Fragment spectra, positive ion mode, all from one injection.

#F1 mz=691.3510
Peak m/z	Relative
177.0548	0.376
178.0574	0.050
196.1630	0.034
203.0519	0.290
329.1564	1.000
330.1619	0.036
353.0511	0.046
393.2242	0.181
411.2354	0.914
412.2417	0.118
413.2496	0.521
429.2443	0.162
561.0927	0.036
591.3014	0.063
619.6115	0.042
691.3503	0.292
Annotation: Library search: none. Ranked ion formulas (unconfirmed): C31H56NaO15+ 0.44. It comes off at 195 s.

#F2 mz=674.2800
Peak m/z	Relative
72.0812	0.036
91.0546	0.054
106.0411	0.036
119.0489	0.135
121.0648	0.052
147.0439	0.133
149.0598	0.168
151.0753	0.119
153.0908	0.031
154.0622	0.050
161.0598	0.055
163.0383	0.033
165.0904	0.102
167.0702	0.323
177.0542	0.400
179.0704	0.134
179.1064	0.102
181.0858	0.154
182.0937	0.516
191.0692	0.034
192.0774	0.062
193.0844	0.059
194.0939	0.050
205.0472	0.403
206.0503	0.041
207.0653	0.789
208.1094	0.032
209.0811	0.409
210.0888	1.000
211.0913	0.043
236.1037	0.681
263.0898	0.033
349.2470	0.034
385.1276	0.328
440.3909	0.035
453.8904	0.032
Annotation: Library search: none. Ranked ion formulas (unconfirmed): C34H44NO13+ 0.52. If C34H44NO13+: main product ions: 385.1276 C21H21O7+, 209.0811 C11H13O4+, 207.0653 C11H11O4+, 181.0858 C10H13O3+, 179.1064 C11H15O2+, 179.0704 C10H11O3+, 177.0542 C10H9O3+, 167.0702 C9H11O3+, 165.0904 C10H13O2+, 161.0598 C10H9O2+, 151.0753 C9H11O2+, 149.0598 C9H9O2+, 147.0439 C9H7O2+, 121.0648 C8H9O+, 119.0489 C8H7O+, 91.0546 C7H7+. It comes off at 196 s.

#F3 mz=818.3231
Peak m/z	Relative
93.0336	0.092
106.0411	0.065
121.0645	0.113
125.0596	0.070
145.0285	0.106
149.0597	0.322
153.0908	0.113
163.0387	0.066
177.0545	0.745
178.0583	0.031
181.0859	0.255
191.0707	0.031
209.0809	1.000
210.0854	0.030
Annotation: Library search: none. No formula scored well. Small ions: 125.0596 C7H9O2+, 121.0645 C8H9O+, 93.0336 C6H5O+. It comes off at 198 s.

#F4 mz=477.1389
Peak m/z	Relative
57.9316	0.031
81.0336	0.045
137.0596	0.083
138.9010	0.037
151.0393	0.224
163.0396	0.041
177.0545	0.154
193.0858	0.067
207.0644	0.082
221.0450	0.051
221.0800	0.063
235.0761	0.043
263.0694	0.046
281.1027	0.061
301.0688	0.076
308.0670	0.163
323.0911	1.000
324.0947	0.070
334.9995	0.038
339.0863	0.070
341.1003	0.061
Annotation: Best ion formula, uncertain: C23H25O11+. Confidence 0.74. It comes off at 199 s.
Peaks: 81.0336: C5H5O+; 137.0596: C8H9O2+; 151.0393: C8H7O3+; 163.0396: C9H7O3+; 177.0545: C10H9O3+; 193.0858: C11H13O3+; 207.0644: C11H11O4+; 221.0450: C11H9O5+; 221.0800: C12H13O4+; 235.0761: C16H11O2+; 263.0694: C17H11O3+; 281.1027: C14H17O6+; 308.0670: C18H12O5+•; 323.0911: C19H15O5+; 339.0863: C19H15O6+

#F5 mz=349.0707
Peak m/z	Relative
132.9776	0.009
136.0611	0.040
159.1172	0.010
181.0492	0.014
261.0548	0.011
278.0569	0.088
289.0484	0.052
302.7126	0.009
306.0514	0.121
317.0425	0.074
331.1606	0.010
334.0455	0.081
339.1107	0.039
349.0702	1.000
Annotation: Best ion formula, uncertain: C20H13O6+. Confidence 0.80. It comes off at 199 s.
Peaks: 132.9776: C3HO6+; 261.0548: C17H9O3+ (loss of C3H4O3); 278.0569: C17H10O4+•; 306.0514: C18H10O5+•; 349.0702: precursor

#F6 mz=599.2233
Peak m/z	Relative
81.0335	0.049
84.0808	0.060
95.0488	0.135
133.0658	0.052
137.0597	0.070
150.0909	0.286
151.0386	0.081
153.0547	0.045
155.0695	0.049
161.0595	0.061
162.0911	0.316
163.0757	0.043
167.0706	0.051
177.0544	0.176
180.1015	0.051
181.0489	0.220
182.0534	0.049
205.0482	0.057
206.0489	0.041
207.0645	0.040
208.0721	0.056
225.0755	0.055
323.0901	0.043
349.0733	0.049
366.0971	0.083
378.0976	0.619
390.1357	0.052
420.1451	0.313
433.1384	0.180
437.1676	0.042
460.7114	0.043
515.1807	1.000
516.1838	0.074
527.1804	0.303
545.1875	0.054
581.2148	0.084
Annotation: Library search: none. Ranked ion formulas (unconfirmed): C30H35N2O11+ 0.73. Top candidate: [M+H]+ of C30H34N2O11. If C30H35N2O11+: main product ions: 581.2148 C30H33N2O10+, 527.1804 C30H27N2O7+, 515.1807 C29H27N2O7+, 433.1384 C24H21N2O6+, 420.1451 C24H22NO6+, 378.0976 C21H16NO6+, 366.0971 C20H16NO6+, 225.0755 C11H13O5+, 207.0645 C11H11O4+, 181.0489 C9H9O4+, 180.1015 C10H14NO2+, 177.0544 C10H9O3+, 167.0706 C9H11O3+, 163.0757 C10H11O2+, 162.0911 C10H12NO+, 161.0595 C10H9O2+, 155.0695 C8H11O3+, 153.0547 C8H9O3+, 151.0386 C8H7O3+, 150.0909 C9H12NO+, 137.0597 C8H9O2+, 95.0488 C6H7O+, 84.0808 C5H10N+, 81.0335 C5H5O+. It comes off at 201 s.

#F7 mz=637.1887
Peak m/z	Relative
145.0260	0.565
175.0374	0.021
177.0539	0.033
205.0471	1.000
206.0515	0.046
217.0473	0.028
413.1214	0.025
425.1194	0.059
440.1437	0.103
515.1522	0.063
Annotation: Ion C31H34NaO13+, likely [M+Na]+ of C31H34O13; structure open. Confidence 0.80. It comes off at 202 s.
Peaks: 145.0260: C7H6NaO2+; 205.0471: C9H10NaO4+; 425.1194: C21H22NaO8+; 440.1437: C22H25NaO8+•; 515.1522: C24H28NaO11+

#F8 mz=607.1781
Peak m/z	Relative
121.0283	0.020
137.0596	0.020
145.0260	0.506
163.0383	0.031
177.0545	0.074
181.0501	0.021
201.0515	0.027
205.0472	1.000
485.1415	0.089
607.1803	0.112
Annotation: Tentatively benzoylpaeoniflorin, CC12CC3(O)OC(O1)C1(COC(=O)c4ccccc4)C3CC21OC1OC(COC(=O)c2ccccc2)C(O)C(O)C1O or a related isomer (C30H32O12, [M+Na]+). Confidence 0.66. It comes off at 202 s.
Candidates for C30H32O12 [M+Na]+, with the chance of each: benzoylpaeoniflorin, CC12CC3(O)OC(O1)C1(COC(=O)c4ccccc4)C3CC21OC1OC(COC(=O)c2ccccc2)C(O)C(O)C1O, p=23%; COC1OC2(C)CC(=O)C3CC2(OC2OC(OC(=O)c4ccccc4)C(O)C(O)C2O)C13COC(=O)c1ccccc1, p=13%; COC12CC3(C)OC(O1)C1(COC(=O)c4ccccc4)C2CC31OC1OC(OC(=O)c2ccccc2)C(O)C(O)C1O, p=10%; 2'-O-Benzoylpaeoniflorin, CC12CC3(O)OC(O1)C1(COC(=O)c4ccccc4)C3CC21OC1OC(CO)C(O)C(O)C1OC(=O)c1ccccc1, p=6%; other, p=48%
Peaks: 145.0260: C7H6NaO2+; 177.0545: C10H9O3+; 205.0472: C9H10NaO4+; 485.1415: C23H26NaO10+; 607.1803: precursor

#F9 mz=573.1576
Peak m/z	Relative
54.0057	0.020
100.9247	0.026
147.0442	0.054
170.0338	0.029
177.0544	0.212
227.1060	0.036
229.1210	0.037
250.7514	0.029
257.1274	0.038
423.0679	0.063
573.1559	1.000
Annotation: Best ion formula, uncertain: C26H30NaO13+. Confidence 0.83. It comes off at 203 s.
Peaks: 147.0442: C9H7O2+; 170.0338: C9H7NaO2+•; 177.0544: C10H9O3+; 227.1060: C15H15O2+; 423.0679: C20H16NaO9+; 573.1559: precursor

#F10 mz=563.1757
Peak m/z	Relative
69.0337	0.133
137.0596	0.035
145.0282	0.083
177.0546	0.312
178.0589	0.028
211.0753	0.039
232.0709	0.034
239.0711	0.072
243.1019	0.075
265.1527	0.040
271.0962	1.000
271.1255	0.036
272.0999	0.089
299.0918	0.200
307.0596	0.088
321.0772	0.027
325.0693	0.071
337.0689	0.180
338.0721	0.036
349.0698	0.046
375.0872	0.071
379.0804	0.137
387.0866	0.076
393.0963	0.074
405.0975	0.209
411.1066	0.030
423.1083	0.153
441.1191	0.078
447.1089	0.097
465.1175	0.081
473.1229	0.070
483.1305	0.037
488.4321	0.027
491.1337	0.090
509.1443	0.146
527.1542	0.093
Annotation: Best ion formula, uncertain: C27H31O13+. Confidence 0.85. It comes off at 204 s.
Peaks: 69.0337: C4H5O+; 145.0282: C9H5O2+; 177.0546: C10H9O3+; 239.0711: C15H11O3+; 243.1019: C15H15O3+; 271.0962: C16H15O4+; 299.0918: C17H15O5+; 307.0596: C18H11O5+; 441.1191: C23H21O9+; 447.1089: C25H19O8+; 465.1175: C25H21O9+ (loss of C2H10O4); 473.1229: C27H21O8+ (loss of H10O5); 491.1337: C27H23O9+ (loss of H8O4); 509.1443: C27H25O10+ (loss of 3 H2O); 527.1542: C27H27O11+ (loss of 2 H2O)

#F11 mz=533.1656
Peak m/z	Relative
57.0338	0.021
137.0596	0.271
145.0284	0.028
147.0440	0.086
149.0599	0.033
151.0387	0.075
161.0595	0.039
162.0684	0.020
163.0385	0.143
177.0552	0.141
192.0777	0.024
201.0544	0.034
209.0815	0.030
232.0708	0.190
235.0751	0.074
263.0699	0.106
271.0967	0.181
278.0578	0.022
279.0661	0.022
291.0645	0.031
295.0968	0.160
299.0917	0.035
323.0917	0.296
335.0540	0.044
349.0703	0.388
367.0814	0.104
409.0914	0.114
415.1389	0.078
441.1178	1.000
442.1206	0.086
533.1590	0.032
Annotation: Best ion formula, uncertain: C26H29O12+. Confidence 0.51. It comes off at 204 s.
Peaks: 137.0596: C8H9O2+; 147.0440: C9H7O2+; 151.0387: C8H7O3+; 163.0385: C9H7O3+; 177.0552: C10H9O3+; 235.0751: C16H11O2+; 263.0699: C17H11O3+; 271.0967: C16H15O4+; 295.0968: C18H15O4+; 323.0917: C19H15O5+; 367.0814: C20H15O7+; 415.1389: C22H23O8+; 441.1178: C23H21O9+ (loss of C3H8O3); 533.1590: precursor

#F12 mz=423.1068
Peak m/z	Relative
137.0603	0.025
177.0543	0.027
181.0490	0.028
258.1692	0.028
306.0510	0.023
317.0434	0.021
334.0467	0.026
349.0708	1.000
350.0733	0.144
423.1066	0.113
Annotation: Best ion formula, uncertain: C23H19O8+. Confidence 0.54. It comes off at 204 s.
Candidates for C23H18O8 [M+H]+, with the chance of each: COC(=O)CC(c1oc2ccccc2c(=O)c1O)c1coc2ccc(OC)cc2c1=O, p=18%; other, p=82%
Peaks: 349.0708: C20H13O6+ (loss of C3H6O2); 423.1066: precursor

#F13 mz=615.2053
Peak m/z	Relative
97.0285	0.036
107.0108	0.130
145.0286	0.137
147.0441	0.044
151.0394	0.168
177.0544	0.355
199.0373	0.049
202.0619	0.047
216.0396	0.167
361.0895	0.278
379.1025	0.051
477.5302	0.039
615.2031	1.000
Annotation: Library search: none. Ranked ion formulas (unconfirmed): C29H36NaO13+ 0.13. Small ions: 97.0285 C5H5O2+. It comes off at 205 s.

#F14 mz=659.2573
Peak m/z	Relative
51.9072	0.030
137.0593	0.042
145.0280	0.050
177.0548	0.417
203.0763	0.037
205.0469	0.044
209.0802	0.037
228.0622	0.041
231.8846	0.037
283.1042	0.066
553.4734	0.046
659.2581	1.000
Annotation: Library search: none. Ranked ion formulas (unconfirmed): C34H40N2NaO10+ 0.28. It comes off at 206 s.

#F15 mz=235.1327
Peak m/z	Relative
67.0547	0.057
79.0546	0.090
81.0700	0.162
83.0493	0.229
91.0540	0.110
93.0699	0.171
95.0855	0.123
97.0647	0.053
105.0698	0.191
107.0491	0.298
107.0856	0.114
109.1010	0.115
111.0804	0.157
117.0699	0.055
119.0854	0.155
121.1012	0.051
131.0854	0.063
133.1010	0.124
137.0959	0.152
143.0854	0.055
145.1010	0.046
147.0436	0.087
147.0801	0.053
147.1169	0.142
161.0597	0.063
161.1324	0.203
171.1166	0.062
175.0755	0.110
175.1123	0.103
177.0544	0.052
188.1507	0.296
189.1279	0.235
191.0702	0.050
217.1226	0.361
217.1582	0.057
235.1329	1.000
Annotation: Ion C14H19O3+, likely [M+H]+ of C14H18O3; structure open. Confidence 0.82. It comes off at 208 s.
Peaks: 67.0547: C5H7+; 79.0546: C6H7+; 81.0700: C6H9+; 83.0493: C5H7O+; 91.0540: C7H7+; 93.0699: C7H9+; 95.0855: C7H11+; 97.0647: C6H9O+; 105.0698: C8H9+; 107.0491: C7H7O+; 107.0856: C8H11+; 109.1010: C8H13+; 111.0804: C7H11O+; 117.0699: C9H9+; 119.0854: C9H11+; 121.1012: C9H13+; 131.0854: C10H11+; 133.1010: C10H13+; 137.0959: C9H13O+ (loss of C5H6O2); 143.0854: C11H11+ (loss of C3H8O3); 145.1010: C11H13+ (loss of C3H6O3); 147.0436: C9H7O2+ (loss of C5H12O); 147.0801: C10H11O+ (loss of C4H8O2); 147.1169: C11H15+ (loss of C3H4O3); 161.0597: C10H9O2+ (loss of C4H10O); 161.1324: C12H17+ (loss of C2H2O3); 171.1166: C13H15+ (loss of CH2O2 + H2O); 175.0755: C11H11O2+ (loss of C3H8O); 175.1123: C12H15O+ (loss of C2H4O2); 177.0544: C10H9O3+ (loss of C4H10); 189.1279: C13H17O+ (loss of CH2O2); 191.0702: C11H11O3+ (loss of C3H8); 217.1226: C14H17O2+ (loss of H2O); 235.1329: precursor

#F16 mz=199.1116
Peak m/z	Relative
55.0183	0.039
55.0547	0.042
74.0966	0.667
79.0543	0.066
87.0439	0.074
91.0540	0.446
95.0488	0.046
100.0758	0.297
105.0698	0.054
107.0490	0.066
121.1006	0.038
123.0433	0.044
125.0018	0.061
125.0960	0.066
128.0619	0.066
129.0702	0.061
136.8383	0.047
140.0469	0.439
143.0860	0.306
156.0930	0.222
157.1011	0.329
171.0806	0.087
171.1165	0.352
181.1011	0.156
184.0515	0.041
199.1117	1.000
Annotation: Ion formula C14H15O+; adduct and structure open. Confidence 0.99. It comes off at 208 s.
Peaks: 55.0183: C3H3O+; 55.0547: C4H7+; 79.0543: C6H7+; 91.0540: C7H7+; 95.0488: C6H7O+; 105.0698: C8H9+ (loss of C6H6O); 107.0490: C7H7O+ (loss of C7H8); 129.0702: C10H9+ (loss of C4H6O); 143.0860: C11H11+ (loss of C3H4O); 156.0930: C12H12+•; 157.1011: C12H13+ (loss of C2H2O); 171.0806: C12H11O+ (loss of C2H4); 171.1165: C13H15+ (loss of CO); 181.1011: C14H13+ (loss of H2O); 199.1117: precursor

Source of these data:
Source given for the study: C57BL/6N
Acquired on: Q Exactive
Method: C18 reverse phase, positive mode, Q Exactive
Latitude and longitude as deposited: 42.06 N, 87.67 W
Material: rodent bedding
Time: pre sleep deprivation
Extract: methanol-water (1:1)
Study: ONR Primary - Stool
Accession: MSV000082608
